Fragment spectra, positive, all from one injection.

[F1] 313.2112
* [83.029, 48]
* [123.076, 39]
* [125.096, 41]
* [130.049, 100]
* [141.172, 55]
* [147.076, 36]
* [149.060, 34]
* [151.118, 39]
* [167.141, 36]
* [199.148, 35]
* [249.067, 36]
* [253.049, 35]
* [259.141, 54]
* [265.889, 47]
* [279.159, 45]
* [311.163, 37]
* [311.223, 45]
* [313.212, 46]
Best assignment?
Best ion formula, uncertain: C16H29N2O4+. This scan alone may not settle the call. Much of the strong signal is not assigned to this ion. Retention time: 4.5 min.

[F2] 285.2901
* [139.829, 7]
* [166.960, 5]
* [183.171, 9]
* [184.970, 7]
* [202.976, 9]
* [209.143, 10]
* [213.042, 7]
* [223.099, 7]
* [240.200, 6]
* [240.232, 100] (C15H30NO+ loss of C2H7N)
* [241.238, 13]
* [241.814, 6]
* [245.142, 5]
* [246.086, 8]
* [246.111, 10]
* [263.008, 8]
* [264.067, 7]
* [285.291, 77] (precursor)
Annotation?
Best ion formula, uncertain: C17H37N2O+. (p = 0.67). Retention time: 4.9 min.
Ranked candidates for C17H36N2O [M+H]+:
N-[3-(Dimethylamino)propyl]dodecanamide, CCCCCCCCCCCC(=O)NCCCN(C)C: 27%
N-[2-(dimethylamino)ethyl]tridecanamide, CCCCCCCCCCCCC(=O)NCCN(C)C: 5%
N-[3-(ethylamino)propyl]dodecanamide, CCCCCCCCCCCC(=O)NCCCNCC: 3%
something else: 65%

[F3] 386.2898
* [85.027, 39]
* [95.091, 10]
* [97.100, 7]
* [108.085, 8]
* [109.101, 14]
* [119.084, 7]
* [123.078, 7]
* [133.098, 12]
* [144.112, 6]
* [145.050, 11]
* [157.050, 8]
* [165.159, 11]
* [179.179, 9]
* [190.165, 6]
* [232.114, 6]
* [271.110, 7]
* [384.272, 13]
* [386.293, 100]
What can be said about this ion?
Best ion formula, uncertain: C21H40NO5+. Retention time: 4.8 min.

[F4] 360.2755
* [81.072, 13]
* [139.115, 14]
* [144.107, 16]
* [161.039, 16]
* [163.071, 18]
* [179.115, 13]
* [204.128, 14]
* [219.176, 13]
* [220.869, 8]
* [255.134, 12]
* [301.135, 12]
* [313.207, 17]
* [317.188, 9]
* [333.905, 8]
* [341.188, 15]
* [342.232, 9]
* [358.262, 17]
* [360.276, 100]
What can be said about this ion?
Best ion formula, uncertain: C19H38NO5+. This scan alone may not settle the call. Retention time: 4.5 min.

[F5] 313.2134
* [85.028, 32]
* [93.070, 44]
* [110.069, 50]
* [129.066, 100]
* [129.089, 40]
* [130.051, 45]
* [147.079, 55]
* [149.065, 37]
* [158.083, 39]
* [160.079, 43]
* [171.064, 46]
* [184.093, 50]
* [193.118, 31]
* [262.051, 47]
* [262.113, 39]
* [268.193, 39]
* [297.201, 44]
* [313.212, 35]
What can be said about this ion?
Composition C16H29N2O4+; not identified further. This scan alone may not settle the call. Retention time: 4.4 min.

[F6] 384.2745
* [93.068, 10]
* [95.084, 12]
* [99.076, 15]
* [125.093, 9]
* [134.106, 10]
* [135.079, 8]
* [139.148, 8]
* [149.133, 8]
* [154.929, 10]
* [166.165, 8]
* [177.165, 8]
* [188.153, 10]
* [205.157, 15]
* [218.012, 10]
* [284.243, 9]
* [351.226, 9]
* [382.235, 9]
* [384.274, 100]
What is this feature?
Best ion formula, uncertain: C21H38NO5+. This scan alone may not settle the call. Retention time: 4.4 min.

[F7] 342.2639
* [85.029, 11] (C4H5O2+)
* [93.074, 3]
* [96.090, 2]
* [149.055, 2]
* [163.150, 9]
* [181.161, 3]
* [183.176, 4]
* [209.799, 3]
* [218.920, 3]
* [219.123, 2]
* [240.232, 56] (C15H30NO+)
* [241.234, 8]
* [241.266, 2]
* [283.191, 9] (C16H27O4+ loss of C3H9N)
* [285.207, 2]
* [340.253, 4]
* [340.366, 3]
* [342.265, 100] (precursor)
What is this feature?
Best ion formula, uncertain: C19H36NO4+. Class: Fatty Acyls. (p = 0.84). Retention time: 4.8 min.

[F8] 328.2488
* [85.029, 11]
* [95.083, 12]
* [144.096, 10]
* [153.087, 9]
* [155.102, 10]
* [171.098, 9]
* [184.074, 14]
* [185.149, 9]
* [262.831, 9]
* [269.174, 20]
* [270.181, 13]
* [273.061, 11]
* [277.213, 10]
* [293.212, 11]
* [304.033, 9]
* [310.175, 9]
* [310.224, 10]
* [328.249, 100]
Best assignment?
Losses from the precursor: H2O + NH3 to 293.212, C3H9N to 269.174. Small ions: 85.029 C4H5O2+. Candidate ion formulas, none certain: C18H34NO4+ (33% of fragment height). Retention time: 4.5 min.

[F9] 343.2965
* [163.074, 7] (C10H11O2+)
* [167.106, 7] (C10H15O2+)
* [178.982, 5]
* [181.159, 11] (C12H21O+)
* [182.167, 6]
* [199.171, 5] (C12H23O2+)
* [219.211, 7] (C16H27+)
* [235.210, 7]
* [240.233, 100] (C15H30NO+)
* [241.235, 13]
* [283.191, 8]
* [284.195, 6]
* [289.172, 7]
* [291.163, 5]
* [303.150, 8]
* [307.192, 6]
* [325.172, 6]
* [343.292, 10] (precursor)
What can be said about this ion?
Best ion formula, uncertain: C19H39N2O3+. Class: Carboxylic acids and derivatives. (p = 0.90). Retention time: 4.9 min.

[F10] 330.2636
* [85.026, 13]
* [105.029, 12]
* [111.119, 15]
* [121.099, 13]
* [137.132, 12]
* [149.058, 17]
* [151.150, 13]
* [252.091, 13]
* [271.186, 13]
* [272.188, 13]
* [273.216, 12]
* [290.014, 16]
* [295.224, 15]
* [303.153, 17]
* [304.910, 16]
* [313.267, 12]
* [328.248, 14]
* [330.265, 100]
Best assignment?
Best ion formula, uncertain: C18H36NO4+. This scan alone may not settle the call. Retention time: 4.7 min.

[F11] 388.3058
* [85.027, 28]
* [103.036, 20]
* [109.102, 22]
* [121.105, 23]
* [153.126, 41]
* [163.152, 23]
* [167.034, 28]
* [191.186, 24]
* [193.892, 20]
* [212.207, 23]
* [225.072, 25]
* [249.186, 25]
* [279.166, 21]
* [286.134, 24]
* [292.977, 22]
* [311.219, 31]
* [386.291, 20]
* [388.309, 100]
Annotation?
Small ions: 109.102 C8H13+. Retention time: 4.6 min.

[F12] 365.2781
* [126.052, 26] (C4H9NNaO2+)
* [127.075, 2] (C7H11O2+)
* [194.982, 2]
* [240.231, 14] (C15H30NO+)
* [241.232, 6]
* [242.238, 2]
* [243.834, 2]
* [262.213, 15] (C15H29NNaO+)
* [264.215, 3]
* [303.245, 2]
* [307.273, 24]
* [307.312, 2]
* [307.945, 2]
* [308.275, 5]
* [309.282, 2]
* [347.173, 2]
* [349.316, 2]
* [365.278, 100] (precursor)
Which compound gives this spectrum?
[M+Na]+ of C19H38N2O3; probably Lauramidopropyl betaine, CCCCCCCCCCCC(=O)NCCC[N+](C)(C)CC(=O)[O-] or a near isomer. Class: Carboxylic acids and derivatives. (p = 0.88). Retention time: 4.7 min.
Ranked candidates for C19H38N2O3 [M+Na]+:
Lauramidopropyl betaine, CCCCCCCCCCCC(=O)NCCC[N+](C)(C)CC(=O)[O-]: 88%
something else: 12%

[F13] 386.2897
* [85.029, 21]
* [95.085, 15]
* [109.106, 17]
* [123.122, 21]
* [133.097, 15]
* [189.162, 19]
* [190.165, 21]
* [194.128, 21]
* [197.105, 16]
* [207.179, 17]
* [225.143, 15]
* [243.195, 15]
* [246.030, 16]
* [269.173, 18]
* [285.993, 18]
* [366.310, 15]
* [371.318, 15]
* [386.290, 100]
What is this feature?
Best ion formula, uncertain: C21H40NO5+. The call may need more than this one scan. Retention time: 4.5 min.

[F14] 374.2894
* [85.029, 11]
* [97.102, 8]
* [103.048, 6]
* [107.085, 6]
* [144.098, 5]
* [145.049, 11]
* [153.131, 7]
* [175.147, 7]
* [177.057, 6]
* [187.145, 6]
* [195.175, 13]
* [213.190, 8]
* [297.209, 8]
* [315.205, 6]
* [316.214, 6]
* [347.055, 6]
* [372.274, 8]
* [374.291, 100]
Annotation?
Small ions: 97.102 C7H13+, 85.029 C4H5O2+. Retention time: 4.8 min.

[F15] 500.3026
* [133.102, 11] (C10H13+)
* [135.086, 12]
* [164.924, 15]
* [187.118, 11]
* [199.120, 13]
* [204.142, 11] (C10H22NOS+)
* [231.178, 12] (C13H27OS+)
* [339.268, 18]
* [354.168, 14]
* [430.268, 12]
* [463.504, 18]
* [464.283, 100] (C26H42NO4S+ loss of 2 H2O)
* [465.296, 30]
* [467.291, 11]
* [482.288, 19]
* [483.304, 11]
* [497.235, 12]
* [500.303, 13] (precursor)
Best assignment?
Tentatively Taurodeoxycholic acid, CC(CCC(=O)NCCS(=O)(=O)O)C1CCC2C3CCC4CC(O)CCC4(C)C3CC(O)C12C or a related isomer (C26H45NO6S, [M+H]+). (p = 0.55). Retention time: 4.6 min.
Ranked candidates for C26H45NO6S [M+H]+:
Taurodeoxycholic acid, CC(CCC(=O)NCCS(=O)(=O)O)C1CCC2C3CCC4CC(O)CCC4(C)C3CC(O)C12C: 10%
Taurochenodeoxycholic acid, CC(CCC(=O)NCCS(=O)(=O)O)C1CCC2C3C(O)CC4CC(O)CCC4(C)C3CCC12C: 4%
something else: 86%

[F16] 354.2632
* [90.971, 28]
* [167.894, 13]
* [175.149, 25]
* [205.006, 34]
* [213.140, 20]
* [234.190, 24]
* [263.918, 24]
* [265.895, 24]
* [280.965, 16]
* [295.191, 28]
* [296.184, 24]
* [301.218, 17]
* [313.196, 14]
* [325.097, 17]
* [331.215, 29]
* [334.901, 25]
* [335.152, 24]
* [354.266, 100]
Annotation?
Best ion formula, uncertain: C20H36NO4+. This scan alone may not settle the call. Retention time: 4.9 min.

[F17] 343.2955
* [85.027, 7] (C4H5O2+)
* [97.065, 5] (C6H9O+)
* [150.059, 5]
* [163.077, 6]
* [175.105, 6]
* [182.158, 7]
* [183.173, 7] (C12H23O+)
* [183.179, 5]
* [183.188, 6]
* [199.176, 6]
* [223.913, 9]
* [235.854, 6]
* [240.233, 100] (C15H30NO+)
* [241.239, 29]
* [243.865, 7]
* [283.190, 7]
* [309.083, 6]
* [343.291, 24] (precursor)
Annotation?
Best ion formula, uncertain: C19H39N2O3+. Class: Carboxylic acids and derivatives. (p = 0.90). Retention time: 4.9 min.

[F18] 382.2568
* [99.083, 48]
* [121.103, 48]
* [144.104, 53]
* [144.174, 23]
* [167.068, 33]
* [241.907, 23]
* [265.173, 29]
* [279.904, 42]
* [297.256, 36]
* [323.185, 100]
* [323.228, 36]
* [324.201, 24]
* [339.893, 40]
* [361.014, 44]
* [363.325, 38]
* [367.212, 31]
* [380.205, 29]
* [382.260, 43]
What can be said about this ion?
Losses from the precursor: C3H9N to 323.185. Small ions: 144.174 C9H22N+. Retention time: 4.5 min.

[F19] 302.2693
* [94.061, 15]
* [109.102, 15] (C8H13+)
* [181.853, 17]
* [183.171, 20]
* [200.203, 16]
* [225.048, 15]
* [236.239, 32] (C16H30N+ loss of CH6O3)
* [248.237, 16] (C17H30N+ loss of 3 H2O)
* [255.258, 15]
* [263.105, 15]
* [264.229, 21]
* [265.944, 15]
* [266.248, 100] (C17H32NO+ loss of 2 H2O)
* [269.192, 18]
* [284.255, 40] (C17H34NO2+ loss of H2O)
* [285.264, 18]
* [300.690, 18]
* [302.268, 51] (precursor)
Annotation?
Best ion formula, uncertain: C17H36NO3+. (p = 0.82). Retention time: 4.7 min.
Ranked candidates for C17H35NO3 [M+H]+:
2-dodecyl-5-(hydroxymethyl)pyrrolidine-3,4-diol, CCCCCCCCCCCCC1NC(CO)C(O)C1O: 7%
2-(1-hydroxytridecyl)pyrrolidine-3,4-diol, CCCCCCCCCCCCC(O)C1NCC(O)C1O: 4%
something else: 89%

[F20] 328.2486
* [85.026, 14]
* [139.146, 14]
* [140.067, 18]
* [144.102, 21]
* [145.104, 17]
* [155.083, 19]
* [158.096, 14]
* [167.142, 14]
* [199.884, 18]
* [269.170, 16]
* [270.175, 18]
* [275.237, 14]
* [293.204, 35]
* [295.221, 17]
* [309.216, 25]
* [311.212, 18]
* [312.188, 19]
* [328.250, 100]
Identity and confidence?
Best ion formula, uncertain: C18H34NO4+. This scan alone may not settle the call. Much of the strong signal is not assigned to this ion. Retention time: 4.5 min.

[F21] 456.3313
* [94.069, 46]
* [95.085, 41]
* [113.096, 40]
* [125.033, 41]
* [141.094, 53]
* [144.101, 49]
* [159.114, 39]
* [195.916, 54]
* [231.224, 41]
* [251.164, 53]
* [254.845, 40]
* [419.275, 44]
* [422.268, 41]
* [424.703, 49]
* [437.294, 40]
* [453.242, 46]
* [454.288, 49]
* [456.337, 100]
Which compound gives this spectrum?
Small ions: 95.085 C7H11+. Retention time: 4.8 min.

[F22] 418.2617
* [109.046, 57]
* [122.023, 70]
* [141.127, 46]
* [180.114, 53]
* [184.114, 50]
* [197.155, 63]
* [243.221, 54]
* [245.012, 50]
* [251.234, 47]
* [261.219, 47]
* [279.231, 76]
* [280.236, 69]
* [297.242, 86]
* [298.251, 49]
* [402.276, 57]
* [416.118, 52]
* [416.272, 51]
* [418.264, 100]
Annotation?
Best ion formula, uncertain: C21H40NO5S+. This scan alone may not settle the call. Retention time: 4.5 min.

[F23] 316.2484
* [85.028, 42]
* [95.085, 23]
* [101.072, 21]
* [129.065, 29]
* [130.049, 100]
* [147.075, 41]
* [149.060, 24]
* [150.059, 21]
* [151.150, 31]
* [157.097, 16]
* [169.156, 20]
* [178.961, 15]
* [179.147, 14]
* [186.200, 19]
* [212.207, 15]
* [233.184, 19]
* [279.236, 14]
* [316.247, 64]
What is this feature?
Best ion formula, uncertain: C17H34NO4+. Much of the strong signal is not assigned to this ion. Retention time: 4.5 min.

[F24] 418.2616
* [76.021, 15] (C2H6NS+)
* [79.058, 19]
* [86.992, 19]
* [95.084, 45] (C7H11+)
* [97.102, 17] (C7H13+)
* [119.086, 17] (C9H11+)
* [122.025, 80]
* [124.022, 26] (C6H6NS+)
* [151.147, 30] (C11H19+)
* [161.132, 61] (C12H17+)
* [169.127, 15]
* [179.144, 100] (C12H19O+)
* [195.134, 27]
* [197.153, 66] (C12H21O2+)
* [198.152, 22]
* [260.214, 15]
* [279.235, 31]
* [418.261, 99] (precursor)
Best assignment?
Likely formula C21H39NO5S ([M+H]+, ion C21H40NO5S+). This scan alone may not settle the call. (p = 0.88). Retention time: 4.4 min.

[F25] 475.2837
* [119.085, 12] (C9H11+)
* [137.129, 10]
* [143.113, 8]
* [148.122, 8]
* [153.123, 9]
* [161.132, 32] (C12H17+)
* [162.020, 29]
* [162.138, 9]
* [163.028, 20]
* [179.048, 100]
* [179.142, 23] (C12H19O+)
* [180.051, 11]
* [197.150, 22]
* [279.232, 14] (C18H31O2+)
* [280.238, 8]
* [299.258, 10] (C18H35O3+)
* [459.285, 18]
* [475.286, 57] (precursor)
Which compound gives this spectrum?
Likely formula C23H42N2O6S ([M+H]+, ion C23H43N2O6S+). Class: Carboxylic acids and derivatives. This scan alone may not settle the call. (p = 0.76). Retention time: 4.4 min.

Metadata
Sample origin: Homo sapiens
Mass spectrometer: maXis
Treatment: personal products before study
Time: week 0.5
Material: skin swab, Armpit
Method: C18 positive ESI, maXis Q-TOF
Clinical group: healthy
Study: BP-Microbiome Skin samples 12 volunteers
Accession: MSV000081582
